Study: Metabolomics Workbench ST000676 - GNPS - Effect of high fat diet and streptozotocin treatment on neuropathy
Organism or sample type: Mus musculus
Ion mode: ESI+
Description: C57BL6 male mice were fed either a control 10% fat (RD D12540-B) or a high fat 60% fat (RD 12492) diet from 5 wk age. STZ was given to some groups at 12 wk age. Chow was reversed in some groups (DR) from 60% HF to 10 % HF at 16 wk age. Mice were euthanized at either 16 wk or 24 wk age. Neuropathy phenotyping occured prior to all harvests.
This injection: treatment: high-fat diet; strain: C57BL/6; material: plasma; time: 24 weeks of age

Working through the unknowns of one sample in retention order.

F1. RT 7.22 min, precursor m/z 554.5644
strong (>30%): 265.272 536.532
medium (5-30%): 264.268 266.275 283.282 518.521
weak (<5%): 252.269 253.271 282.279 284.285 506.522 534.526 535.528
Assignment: Ion formula probably C34H72N3O2+. This ion alone may not settle the call.

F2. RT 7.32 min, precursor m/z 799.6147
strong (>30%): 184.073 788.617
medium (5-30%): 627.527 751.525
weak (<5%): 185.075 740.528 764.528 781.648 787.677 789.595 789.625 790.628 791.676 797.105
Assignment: Ion formula probably C43H89KN2O6P+. This ion alone may not settle the call.

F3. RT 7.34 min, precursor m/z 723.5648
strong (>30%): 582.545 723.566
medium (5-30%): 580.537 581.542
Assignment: Ion formula probably C38H80N2O8P+. This ion alone may not settle the call. (p = 0.58).
Peak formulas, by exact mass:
  723.566: precursor
  582.545: C36H72NO4+

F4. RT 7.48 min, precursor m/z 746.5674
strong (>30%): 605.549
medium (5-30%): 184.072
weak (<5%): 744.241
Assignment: Ion formula probably C41H81NO8P+. This scan alone may not settle the call. (p = 0.71).
Peak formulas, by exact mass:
  605.549: C39H73O4+
  184.072: C5H15NO4P+

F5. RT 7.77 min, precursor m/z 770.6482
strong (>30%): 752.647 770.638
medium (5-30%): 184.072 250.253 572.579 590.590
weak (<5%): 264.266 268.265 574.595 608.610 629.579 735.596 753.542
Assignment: Composition C45H88NO8+; not identified further.

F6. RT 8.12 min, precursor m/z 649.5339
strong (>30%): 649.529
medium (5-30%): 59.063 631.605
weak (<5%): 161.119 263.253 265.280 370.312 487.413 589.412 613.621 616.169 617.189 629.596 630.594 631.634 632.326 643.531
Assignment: Composition C42H74KO2+; not identified further. This ion alone may not settle the call.

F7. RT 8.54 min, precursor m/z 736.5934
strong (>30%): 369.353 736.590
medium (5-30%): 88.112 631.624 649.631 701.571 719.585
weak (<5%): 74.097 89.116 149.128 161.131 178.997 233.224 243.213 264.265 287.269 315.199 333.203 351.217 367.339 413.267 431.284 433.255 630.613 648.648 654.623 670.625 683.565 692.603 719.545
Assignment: Ion formula probably C47H78NO5+. (p = 0.62).
Peak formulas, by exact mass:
  736.590: precursor
  692.603: C46H78NO3+
  369.353: C27H45+
  367.339: C27H43+
  351.217: C20H31O5+
  333.203: C20H29O4+

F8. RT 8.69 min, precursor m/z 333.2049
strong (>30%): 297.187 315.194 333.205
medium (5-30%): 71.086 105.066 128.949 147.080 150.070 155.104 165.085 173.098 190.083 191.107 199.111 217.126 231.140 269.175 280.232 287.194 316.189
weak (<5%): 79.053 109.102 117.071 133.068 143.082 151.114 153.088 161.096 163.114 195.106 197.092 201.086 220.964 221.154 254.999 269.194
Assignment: Ion formula probably C20H29O4+. (p = 0.53).
Peak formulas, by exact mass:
  333.205: precursor
  315.194: C20H27O3+
  297.187: C20H25O2+
  269.175: C15H25O4+
  221.154: C14H21O2+
  199.111: C14H15O+
  191.107: C12H15O2+
  161.096: C11H13O+
  147.080: C10H11O+
  117.071: C9H9+
  109.102: C8H13+
  79.053: C6H7+
  71.086: C5H11+

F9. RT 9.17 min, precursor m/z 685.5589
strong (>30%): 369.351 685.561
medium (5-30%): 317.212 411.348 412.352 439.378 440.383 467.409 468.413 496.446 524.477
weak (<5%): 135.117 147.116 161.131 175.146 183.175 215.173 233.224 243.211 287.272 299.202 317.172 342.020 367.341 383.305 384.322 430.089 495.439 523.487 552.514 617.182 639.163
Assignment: Candidate ion formulas, none certain: C40H77O8+ 0.23. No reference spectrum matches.

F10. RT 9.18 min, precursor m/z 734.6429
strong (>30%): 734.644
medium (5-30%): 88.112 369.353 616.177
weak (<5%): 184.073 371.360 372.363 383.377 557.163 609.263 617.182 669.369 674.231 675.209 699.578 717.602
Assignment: Ion formula probably C49H84NO3+. This scan alone may not settle the call.

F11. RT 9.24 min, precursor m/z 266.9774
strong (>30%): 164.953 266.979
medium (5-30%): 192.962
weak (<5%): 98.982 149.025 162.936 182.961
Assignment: Likely inorganic or metal-containing ion. (p = 0.80)

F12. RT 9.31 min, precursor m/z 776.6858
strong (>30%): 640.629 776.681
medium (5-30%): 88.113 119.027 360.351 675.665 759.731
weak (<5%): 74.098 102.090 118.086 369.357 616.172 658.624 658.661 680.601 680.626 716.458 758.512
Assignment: Ion formula probably C48H90NO6+.
Peak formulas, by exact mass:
  776.681: precursor
  675.665: C45H87O3+

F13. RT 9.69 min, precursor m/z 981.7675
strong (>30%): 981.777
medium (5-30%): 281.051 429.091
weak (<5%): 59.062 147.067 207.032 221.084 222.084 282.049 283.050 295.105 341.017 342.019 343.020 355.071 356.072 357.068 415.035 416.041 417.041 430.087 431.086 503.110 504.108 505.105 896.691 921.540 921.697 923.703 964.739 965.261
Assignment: Precursor loses NH3 to 964.739. Fragments with one fitting formula: 59.062 C2H7N2+. No confident formula. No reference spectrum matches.

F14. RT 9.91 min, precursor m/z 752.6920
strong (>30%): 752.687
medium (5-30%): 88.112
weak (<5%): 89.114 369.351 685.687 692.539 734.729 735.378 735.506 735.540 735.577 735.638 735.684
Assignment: Fragments with one fitting formula: 88.112 C5H14N+. Candidate ion formulas, none certain: C50H90NO3+ 0.21. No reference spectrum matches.

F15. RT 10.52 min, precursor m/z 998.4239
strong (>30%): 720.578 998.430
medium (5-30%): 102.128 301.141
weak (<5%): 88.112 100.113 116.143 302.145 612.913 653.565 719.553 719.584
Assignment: Fragments with one fitting formula: 116.143 C7H18N+, 102.128 C6H16N+, 88.112 C5H14N+. No confident formula. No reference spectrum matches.

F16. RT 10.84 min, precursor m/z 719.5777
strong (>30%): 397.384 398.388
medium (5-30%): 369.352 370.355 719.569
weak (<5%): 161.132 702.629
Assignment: Candidate ion formulas, none certain: C51H75O2+ 0.25; C44H79O7+ 0.12. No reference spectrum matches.

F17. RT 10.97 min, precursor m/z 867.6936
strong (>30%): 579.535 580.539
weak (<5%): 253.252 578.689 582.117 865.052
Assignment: Ion formula probably C53H96KO6+.
Peak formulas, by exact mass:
  579.535: C37H71O4+
